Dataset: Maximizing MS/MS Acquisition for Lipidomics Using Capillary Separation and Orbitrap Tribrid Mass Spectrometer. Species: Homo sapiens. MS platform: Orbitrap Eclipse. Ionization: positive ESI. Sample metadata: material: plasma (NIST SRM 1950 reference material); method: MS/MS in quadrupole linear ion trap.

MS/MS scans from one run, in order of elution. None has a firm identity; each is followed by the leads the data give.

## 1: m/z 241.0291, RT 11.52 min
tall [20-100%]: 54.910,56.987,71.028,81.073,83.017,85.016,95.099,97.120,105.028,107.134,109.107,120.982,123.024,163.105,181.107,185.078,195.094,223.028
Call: Tentative composition C12H10NaO2S+. This ion alone may not settle the call. Some main peaks are unassigned, so the spectrum may be mixed.

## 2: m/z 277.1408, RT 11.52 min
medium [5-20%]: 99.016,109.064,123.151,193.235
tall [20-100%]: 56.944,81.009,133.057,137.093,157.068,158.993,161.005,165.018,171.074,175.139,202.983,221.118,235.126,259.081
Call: Tentative composition C14H22NaO4+. This ion alone may not settle the call. Some main peaks are unassigned, so the spectrum may be mixed.

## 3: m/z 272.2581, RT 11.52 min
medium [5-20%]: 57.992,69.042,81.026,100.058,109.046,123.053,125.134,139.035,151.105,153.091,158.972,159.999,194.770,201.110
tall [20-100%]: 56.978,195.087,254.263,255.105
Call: Tentative composition C16H34NO2+. Some main peaks are unassigned, so the spectrum may be mixed.

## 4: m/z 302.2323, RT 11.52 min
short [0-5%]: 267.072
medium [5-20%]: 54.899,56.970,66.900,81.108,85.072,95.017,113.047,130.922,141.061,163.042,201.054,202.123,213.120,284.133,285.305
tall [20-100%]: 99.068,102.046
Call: Formula candidates: C16H32NO4+ 0.09.

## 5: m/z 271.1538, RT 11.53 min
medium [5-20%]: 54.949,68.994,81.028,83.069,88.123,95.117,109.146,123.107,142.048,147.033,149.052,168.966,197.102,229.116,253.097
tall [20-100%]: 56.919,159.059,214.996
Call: Unassigned.

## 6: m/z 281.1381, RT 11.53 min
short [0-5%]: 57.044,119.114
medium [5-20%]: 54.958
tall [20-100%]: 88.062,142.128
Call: The ion is C15H21O5+. This scan alone may not settle the call. Some main peaks are unassigned, so the spectrum may be mixed.

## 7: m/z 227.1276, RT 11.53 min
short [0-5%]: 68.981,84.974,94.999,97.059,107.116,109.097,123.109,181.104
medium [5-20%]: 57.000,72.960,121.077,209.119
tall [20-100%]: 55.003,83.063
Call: The ion is C12H19O4+. This scan alone may not settle the call. Some main peaks are unassigned, so the spectrum may be mixed.

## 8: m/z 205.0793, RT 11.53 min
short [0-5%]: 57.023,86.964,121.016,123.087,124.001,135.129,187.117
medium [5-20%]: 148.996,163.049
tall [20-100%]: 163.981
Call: Tentative composition C11H13N2S+. This scan alone may not settle the call. Some main peaks are unassigned, so the spectrum may be mixed.

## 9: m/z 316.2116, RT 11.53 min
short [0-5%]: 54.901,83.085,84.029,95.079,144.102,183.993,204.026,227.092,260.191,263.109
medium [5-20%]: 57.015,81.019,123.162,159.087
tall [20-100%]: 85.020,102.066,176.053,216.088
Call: Tentative composition C16H30NO5+. This scan alone may not settle the call.

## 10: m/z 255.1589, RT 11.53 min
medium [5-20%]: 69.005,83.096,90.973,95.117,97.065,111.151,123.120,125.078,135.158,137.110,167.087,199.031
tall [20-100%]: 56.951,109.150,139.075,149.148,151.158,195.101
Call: Tentative composition C14H23O4+. Some main peaks are unassigned, so the spectrum may be mixed.

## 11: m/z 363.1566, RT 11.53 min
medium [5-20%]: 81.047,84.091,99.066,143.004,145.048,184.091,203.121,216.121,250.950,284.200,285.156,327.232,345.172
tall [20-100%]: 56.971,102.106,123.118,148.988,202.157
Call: Tentative composition C21H24NaO4+. This scan alone may not settle the call. Some main peaks are unassigned, so the spectrum may be mixed.

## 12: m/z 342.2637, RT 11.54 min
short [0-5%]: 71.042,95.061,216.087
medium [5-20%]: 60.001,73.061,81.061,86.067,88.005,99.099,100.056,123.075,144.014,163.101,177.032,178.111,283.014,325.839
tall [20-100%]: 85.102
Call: The ion is C19H36NO4+. This scan alone may not settle the call.

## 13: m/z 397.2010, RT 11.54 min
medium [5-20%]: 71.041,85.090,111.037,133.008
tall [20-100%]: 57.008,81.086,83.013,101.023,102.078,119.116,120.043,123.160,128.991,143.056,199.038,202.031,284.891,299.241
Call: The ion is C24H29O5+. This scan alone may not settle the call. Some main peaks are unassigned, so the spectrum may be mixed.

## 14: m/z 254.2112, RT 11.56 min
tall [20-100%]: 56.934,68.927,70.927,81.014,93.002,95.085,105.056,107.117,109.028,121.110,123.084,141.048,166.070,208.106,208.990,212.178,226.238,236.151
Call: Tentative composition C15H28NO2+.

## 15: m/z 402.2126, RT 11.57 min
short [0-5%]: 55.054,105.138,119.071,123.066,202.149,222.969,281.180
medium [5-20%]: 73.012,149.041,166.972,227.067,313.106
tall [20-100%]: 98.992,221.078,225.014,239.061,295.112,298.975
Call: Likely siloxane background ion. This scan alone may not settle the call.
